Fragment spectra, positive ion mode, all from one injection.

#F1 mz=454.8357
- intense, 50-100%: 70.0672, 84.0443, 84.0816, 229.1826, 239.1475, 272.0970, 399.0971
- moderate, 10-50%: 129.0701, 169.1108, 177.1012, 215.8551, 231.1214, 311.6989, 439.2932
Formula: undetermined. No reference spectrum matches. The spectrum may be mixed. Retention time: 2.2 min. Energy setting: 15.

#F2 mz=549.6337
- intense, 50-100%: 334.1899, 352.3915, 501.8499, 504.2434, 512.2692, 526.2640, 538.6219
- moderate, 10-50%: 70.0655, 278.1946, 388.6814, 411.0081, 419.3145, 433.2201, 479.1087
Formula: undetermined. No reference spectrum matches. The spectrum may be mixed. Retention time: 2.8 min. Energy setting: 15.

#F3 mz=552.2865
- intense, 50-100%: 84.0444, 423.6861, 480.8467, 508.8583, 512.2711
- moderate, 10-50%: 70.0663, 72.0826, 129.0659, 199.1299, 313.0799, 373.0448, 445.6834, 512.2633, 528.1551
Formula: undetermined. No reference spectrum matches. The spectrum may be mixed. Retention time: 2.9 min. Energy setting: 15.

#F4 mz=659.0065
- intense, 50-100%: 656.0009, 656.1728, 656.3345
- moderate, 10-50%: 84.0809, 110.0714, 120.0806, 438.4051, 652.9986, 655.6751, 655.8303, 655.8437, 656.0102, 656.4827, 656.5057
Formula: undetermined. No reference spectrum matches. The spectrum may be mixed. Retention time: 2.3 min. Energy setting: 15.

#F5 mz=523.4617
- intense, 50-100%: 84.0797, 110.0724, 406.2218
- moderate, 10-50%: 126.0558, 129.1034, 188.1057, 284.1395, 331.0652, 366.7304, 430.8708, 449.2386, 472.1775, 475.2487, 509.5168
Formula: undetermined. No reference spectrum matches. The spectrum may be mixed. Retention time: 2.1 min. Energy setting: 15.

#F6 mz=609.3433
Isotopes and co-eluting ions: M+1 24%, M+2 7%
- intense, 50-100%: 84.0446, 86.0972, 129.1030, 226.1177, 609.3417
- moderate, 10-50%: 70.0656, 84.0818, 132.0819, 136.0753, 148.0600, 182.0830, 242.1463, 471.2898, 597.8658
Formula: undetermined. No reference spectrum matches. Retention time: 2.3 min. Energy setting: 15.

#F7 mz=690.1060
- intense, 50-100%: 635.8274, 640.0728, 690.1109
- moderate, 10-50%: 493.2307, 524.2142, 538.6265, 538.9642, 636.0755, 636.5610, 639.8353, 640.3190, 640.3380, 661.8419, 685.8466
Losses from the precursor: 3 H2O to 636.0755. Formula: undetermined. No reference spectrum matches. The spectrum may be mixed. Retention time: 2.9 min. Energy setting: 15.

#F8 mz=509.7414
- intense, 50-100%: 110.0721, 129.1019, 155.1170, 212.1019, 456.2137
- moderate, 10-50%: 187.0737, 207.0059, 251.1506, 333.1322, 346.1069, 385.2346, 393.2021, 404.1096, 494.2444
Formula: undetermined. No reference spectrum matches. The spectrum may be mixed. Retention time: 2.4 min. Energy setting: 15.

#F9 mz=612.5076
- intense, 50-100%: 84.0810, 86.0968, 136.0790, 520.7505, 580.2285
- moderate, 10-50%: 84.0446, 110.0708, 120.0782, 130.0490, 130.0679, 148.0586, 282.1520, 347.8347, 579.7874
Formula: undetermined. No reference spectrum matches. The spectrum may be mixed. Retention time: 2.4 min. Energy setting: 15.

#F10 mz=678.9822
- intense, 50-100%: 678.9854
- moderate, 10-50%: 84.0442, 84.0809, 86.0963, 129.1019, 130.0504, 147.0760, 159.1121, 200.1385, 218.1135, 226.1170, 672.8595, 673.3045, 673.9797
Formula: undetermined. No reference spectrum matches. The spectrum may be mixed. Retention time: 2.3 min. Energy setting: 15.

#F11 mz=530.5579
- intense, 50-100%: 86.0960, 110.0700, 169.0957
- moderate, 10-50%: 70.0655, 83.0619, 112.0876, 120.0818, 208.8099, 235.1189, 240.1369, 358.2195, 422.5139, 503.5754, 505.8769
Formula: undetermined. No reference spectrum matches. The spectrum may be mixed. Retention time: 2.3 min. Energy setting: 15.

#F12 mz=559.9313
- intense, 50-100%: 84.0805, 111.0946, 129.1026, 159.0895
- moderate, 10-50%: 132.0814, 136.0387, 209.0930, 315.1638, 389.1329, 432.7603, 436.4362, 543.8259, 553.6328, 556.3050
Formula: undetermined. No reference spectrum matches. The spectrum may be mixed. Retention time: 2.6 min. Energy setting: 15.

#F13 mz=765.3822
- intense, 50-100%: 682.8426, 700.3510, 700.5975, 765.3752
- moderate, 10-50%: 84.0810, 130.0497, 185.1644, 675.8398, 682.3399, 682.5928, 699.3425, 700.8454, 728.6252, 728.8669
Formula: undetermined. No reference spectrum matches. The spectrum may be mixed. Retention time: 2.3 min. Energy setting: 15.

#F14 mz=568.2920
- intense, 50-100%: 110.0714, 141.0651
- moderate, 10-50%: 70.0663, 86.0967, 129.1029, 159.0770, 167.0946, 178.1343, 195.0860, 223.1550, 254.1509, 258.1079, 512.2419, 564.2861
Formula: undetermined. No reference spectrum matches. The spectrum may be mixed. Retention time: 2.2 min. Energy setting: 15.

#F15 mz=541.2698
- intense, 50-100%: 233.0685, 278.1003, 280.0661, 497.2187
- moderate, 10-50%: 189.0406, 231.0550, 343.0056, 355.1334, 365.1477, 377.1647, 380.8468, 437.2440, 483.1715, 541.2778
Formula: undetermined. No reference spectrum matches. The spectrum may be mixed. Retention time: 2.6 min. Energy setting: 15.

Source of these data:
MS platform: Waters SYNAPT G2-S
